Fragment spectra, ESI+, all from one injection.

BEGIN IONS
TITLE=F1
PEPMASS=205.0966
144.079 6 C10H10N+ loss of CH3NO2
146.059 9 C9H8NO+ loss of C2H5NO
159.092 6 C10H11N2+ tryptophan immonium
170.061 5
188.069 100 C11H10NO2+ loss of NH3
189.074 11
205.098 31 C11H13N2O2+ precursor
END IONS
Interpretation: [M+H]+ of C11H12N2O2, probably Tryptophan, NC(Cc1c[nH]c2ccccc12)C(=O)O. Class: Indoles and derivatives. RT 105 s.
Ranked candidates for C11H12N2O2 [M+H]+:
- 0.82 Tryptophan, NC(Cc1c[nH]c2ccccc12)C(=O)O
- 0.18 other

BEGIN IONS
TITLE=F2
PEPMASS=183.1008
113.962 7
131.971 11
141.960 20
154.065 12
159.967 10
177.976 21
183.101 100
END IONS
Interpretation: Tentative composition C10H15O3+. This scan alone may not settle the call. RT 105 s.

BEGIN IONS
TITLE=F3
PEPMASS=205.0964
146.060 9 C9H8NO+ loss of C2H5NO
188.071 100 C11H10NO2+ loss of NH3
189.075 15
205.097 30 C11H13N2O2+ precursor
END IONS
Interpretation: [M+H]+ of C11H12N2O2, probably Tryptophan, NC(Cc1c[nH]c2ccccc12)C(=O)O. RT 106 s.
Ranked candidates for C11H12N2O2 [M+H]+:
- 0.82 Tryptophan, NC(Cc1c[nH]c2ccccc12)C(=O)O
- 0.18 other

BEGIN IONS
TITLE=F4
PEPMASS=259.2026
155.836 6
156.139 100 C9H18NO+
157.137 7
218.991 7
230.982 6
243.197 11
252.963 5
259.201 24 C13H27N2O3+ precursor
END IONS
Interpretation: Ion C13H27N2O3+, likely [M+H]+ of C13H26N2O3; structure open. This scan alone may not settle the call. RT 139 s.

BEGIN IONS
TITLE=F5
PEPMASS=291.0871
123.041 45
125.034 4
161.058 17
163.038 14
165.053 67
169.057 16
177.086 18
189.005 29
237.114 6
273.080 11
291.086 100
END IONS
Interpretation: Ion formula C15H15O6+; adduct and structure open. This scan alone may not settle the call. Some main peaks are unassigned, so the spectrum may be mixed. RT 139 s.

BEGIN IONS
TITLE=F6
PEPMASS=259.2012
85.103 8
132.103 18
155.010 9
156.138 100 C9H18NO+
157.147 11
183.071 11
234.939 9
237.944 3
255.214 6
259.200 62 C13H27N2O3+ precursor
END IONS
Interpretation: Tentative composition C13H27N2O3+. RT 139 s.

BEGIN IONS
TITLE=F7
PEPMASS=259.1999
156.137 100 C9H18NO+
157.146 13
189.014 9
243.120 8
259.201 42 C13H27N2O3+ precursor
END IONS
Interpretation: Ion C13H27N2O3+, likely [M+H]+ of C13H26N2O3; structure open. Class: Carboxylic acids and derivatives. RT 141 s.

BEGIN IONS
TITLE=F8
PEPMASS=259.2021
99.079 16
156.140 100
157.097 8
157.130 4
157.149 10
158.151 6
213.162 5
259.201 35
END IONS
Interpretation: Tentative composition C13H27N2O3+. This scan alone may not settle the call. Some main peaks are unassigned, so the spectrum may be mixed. RT 142 s.

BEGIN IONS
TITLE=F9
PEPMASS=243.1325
86.095 7
107.083 17 C3H11N2O2+
116.068 18
132.107 21
151.070 12
153.058 13 C11H7N+•
155.974 3
167.059 11 C8H9NO3+•
197.128 61 C10H17N2O2+ loss of CH2O2
198.135 8
201.020 12
207.138 6
243.135 100 C11H19N2O4+ precursor
END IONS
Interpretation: Tentative composition C11H19N2O4+. Class: Carboxylic acids and derivatives. RT 145 s.
Ranked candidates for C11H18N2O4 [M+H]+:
- 0.35 Pyroglutamylleucine, CC(C)CC(NC(=O)C1CCC(=O)N1)C(=O)O
- 0.07 PyroglutamylIsoleucine, CCC(C)C(NC(=O)C1CCC(=O)N1)C(=O)O
- 0.04 2-[(5-oxopyrrolidine-2-carbonyl)amino]hexanoic acid, CCCCC(NC(=O)C1CCC(=O)N1)C(=O)O
- 0.54 other

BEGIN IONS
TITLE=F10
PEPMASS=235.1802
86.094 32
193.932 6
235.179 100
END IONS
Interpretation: Ion formula C14H23N2O+; adduct and structure open. This scan alone may not settle the call. RT 146 s.

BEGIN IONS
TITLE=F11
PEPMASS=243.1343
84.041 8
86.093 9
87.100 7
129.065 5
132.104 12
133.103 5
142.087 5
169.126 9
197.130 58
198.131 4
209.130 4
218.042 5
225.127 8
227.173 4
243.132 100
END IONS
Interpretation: Tentative composition C11H19N2O4+. This scan alone may not settle the call. RT 147 s.

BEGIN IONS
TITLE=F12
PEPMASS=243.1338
86.096 6 C5H12N+
103.051 6 C3H7N2O2+
132.102 14 C6H14NO2+
159.004 6
185.074 4
197.129 57 C10H17N2O2+ loss of CH2O2
198.136 8
212.967 6
225.122 5 C11H17N2O3+ loss of H2O
243.135 100 C11H19N2O4+ precursor
END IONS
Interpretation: [M+H]+ of C11H18N2O4; a weak lead is Pyroglutamylleucine, CC(C)CC(NC(=O)C1CCC(=O)N1)C(=O)O or something close to it. RT 147 s.
Ranked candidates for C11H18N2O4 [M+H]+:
- 0.43 Pyroglutamylleucine, CC(C)CC(NC(=O)C1CCC(=O)N1)C(=O)O
- 0.09 PyroglutamylIsoleucine, CCC(C)C(NC(=O)C1CCC(=O)N1)C(=O)O
- 0.48 other

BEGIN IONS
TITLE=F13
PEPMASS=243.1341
86.097 29 C5H12N+
87.101 13
132.102 9 C6H14NO2+
197.130 100 C10H17N2O2+ loss of CH2O2
198.009 4
198.127 24
201.008 7
216.972 7
225.118 10
235.994 8
END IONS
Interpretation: Ion C11H19N2O4+, likely [M+H]+ of C11H18N2O4; structure open. This scan alone may not settle the call. RT 148 s.
Ranked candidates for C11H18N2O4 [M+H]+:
- 0.32 Pyroglutamylleucine, CC(C)CC(NC(=O)C1CCC(=O)N1)C(=O)O
- 0.06 PyroglutamylIsoleucine, CCC(C)C(NC(=O)C1CCC(=O)N1)C(=O)O
- 0.62 other

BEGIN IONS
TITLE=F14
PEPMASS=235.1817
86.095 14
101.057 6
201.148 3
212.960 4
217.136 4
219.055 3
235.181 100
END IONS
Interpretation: Ion formula C14H23N2O+; adduct and structure open. This scan alone may not settle the call. RT 150 s.

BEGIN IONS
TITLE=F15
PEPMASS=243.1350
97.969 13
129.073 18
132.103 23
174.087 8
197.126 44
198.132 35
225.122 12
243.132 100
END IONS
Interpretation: Ion formula C11H19N2O4+; adduct and structure open. This scan alone may not settle the call. RT 152 s.

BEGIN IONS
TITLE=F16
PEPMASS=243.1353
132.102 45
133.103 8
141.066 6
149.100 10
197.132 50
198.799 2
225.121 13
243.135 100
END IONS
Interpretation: Ion C11H19N2O4+, likely [M+H]+ of C11H18N2O4; structure open. RT 153 s.

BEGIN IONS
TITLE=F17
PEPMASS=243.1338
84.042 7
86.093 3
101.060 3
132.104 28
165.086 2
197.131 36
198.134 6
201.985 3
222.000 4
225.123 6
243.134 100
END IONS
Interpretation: Tentative composition C11H19N2O4+. This scan alone may not settle the call. RT 154 s.

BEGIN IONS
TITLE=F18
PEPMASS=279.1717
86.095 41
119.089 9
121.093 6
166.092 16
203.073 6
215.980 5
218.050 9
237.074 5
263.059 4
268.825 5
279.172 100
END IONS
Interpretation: Ion formula C15H23N2O3+; adduct and structure open. This scan alone may not settle the call. RT 162 s.

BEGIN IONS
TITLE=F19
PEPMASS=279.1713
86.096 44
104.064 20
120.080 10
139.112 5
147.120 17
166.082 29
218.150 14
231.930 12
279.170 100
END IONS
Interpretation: Ion C15H23N2O3+, likely [M+H]+ of C15H22N2O3; structure open. RT 163 s.

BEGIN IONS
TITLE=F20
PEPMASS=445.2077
111.043 7 C6H7O2+
123.076 6
137.094 9
145.063 7
149.096 5 C10H13O+
169.974 4
193.085 5 C11H13O3+
230.136 5
242.152 3
247.133 35 C15H19O3+
248.139 3
264.048 4
265.144 100 C15H21O4+
266.145 12
283.151 8
284.162 6
285.118 5 C10H21O9+
337.921 6
397.183 4
419.895 4
432.131 4
END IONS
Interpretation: Ion C21H33O10+, likely [M+H]+ of C21H32O10; structure open. RT 163 s.
Ranked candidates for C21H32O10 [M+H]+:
- 0.36 dihydrophaseic acid 4-O-glucoside, CC(C=CC1(O)C2(C)COC1(C)CC(OC1OC(CO)C(O)C(O)C1O)C2)=CC(=O)O
- 0.64 other

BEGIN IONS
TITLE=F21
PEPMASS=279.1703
118.063 11
120.079 100
121.083 25
132.098 7
167.087 10
176.979 10
215.111 6
219.050 8
232.105 4
233.163 17 C14H21N2O+ loss of CH2O2
260.141 8
261.160 12 C15H21N2O2+ loss of H2O
279.171 95 C15H23N2O3+ precursor
END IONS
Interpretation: Ion formula C15H23N2O3+; adduct and structure open. This scan alone may not settle the call. RT 168 s.

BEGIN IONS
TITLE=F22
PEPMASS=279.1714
86.095 25 C5H12N+
103.058 7
120.081 89 C8H10N+
132.052 8
132.099 7
166.086 14 C9H12NO2+
189.119 7
198.075 5
228.049 8
232.134 7 C14H18NO2+ loss of CH5NO
238.984 5
243.040 10
260.146 6
261.164 6
272.958 8
279.170 100 C15H23N2O3+ precursor
END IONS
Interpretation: Ion C15H23N2O3+, likely [M+H]+ of C15H22N2O3; structure open. Class: Carboxylic acids and derivatives. This scan alone may not settle the call. RT 169 s.

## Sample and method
Organism or sample type: Homo sapiens
MS platform: maXis
Preparation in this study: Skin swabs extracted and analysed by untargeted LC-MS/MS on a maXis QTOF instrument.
Study design: Skin swabs from people with psoriasis and healthy volunteers were sampled at several body sites (leg, arm, back, hand) to map skin molecules. The design compares psoriasis with healthy skin and includes swab blanks, buffer blanks and QC mixes.
Material: skin swab
Clinical group: psoriasis
Data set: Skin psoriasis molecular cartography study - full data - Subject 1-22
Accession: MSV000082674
